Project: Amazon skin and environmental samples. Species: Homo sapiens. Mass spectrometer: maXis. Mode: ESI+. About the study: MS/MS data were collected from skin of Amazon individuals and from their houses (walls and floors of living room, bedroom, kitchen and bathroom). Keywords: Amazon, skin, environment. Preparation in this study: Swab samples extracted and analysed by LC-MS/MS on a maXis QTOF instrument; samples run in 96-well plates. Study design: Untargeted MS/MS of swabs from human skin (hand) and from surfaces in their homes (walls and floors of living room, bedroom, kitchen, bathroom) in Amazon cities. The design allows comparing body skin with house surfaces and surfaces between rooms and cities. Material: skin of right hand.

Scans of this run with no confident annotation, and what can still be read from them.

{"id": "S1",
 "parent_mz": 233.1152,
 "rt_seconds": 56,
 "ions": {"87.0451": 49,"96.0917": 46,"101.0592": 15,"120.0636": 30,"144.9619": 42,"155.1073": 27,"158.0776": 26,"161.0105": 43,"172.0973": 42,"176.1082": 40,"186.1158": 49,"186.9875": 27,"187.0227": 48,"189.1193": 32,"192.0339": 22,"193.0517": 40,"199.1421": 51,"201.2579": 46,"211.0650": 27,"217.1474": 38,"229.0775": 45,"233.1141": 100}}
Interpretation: Tentative composition C12H18NaO3+. Another ion of the same compound would help confirm this. Some main peaks are unassigned, so the spectrum may be mixed.

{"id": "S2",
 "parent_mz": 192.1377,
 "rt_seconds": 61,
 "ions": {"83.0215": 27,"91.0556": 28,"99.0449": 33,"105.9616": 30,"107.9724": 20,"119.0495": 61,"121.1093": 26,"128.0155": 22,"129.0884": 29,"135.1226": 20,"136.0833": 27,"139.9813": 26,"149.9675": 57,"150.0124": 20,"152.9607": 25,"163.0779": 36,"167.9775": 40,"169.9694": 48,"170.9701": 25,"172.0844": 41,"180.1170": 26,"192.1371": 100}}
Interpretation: Tentative composition C12H18NO+. A better scan would help confirm this. Some main peaks are unassigned, so the spectrum may be mixed.

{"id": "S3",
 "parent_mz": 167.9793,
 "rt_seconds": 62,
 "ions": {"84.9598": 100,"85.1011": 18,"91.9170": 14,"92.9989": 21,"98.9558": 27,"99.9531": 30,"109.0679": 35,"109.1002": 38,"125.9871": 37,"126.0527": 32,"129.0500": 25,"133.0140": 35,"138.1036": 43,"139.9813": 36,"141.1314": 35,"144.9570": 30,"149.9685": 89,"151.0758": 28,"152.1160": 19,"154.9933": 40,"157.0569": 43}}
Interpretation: Losses from the precursor: H2O to 149.9685.
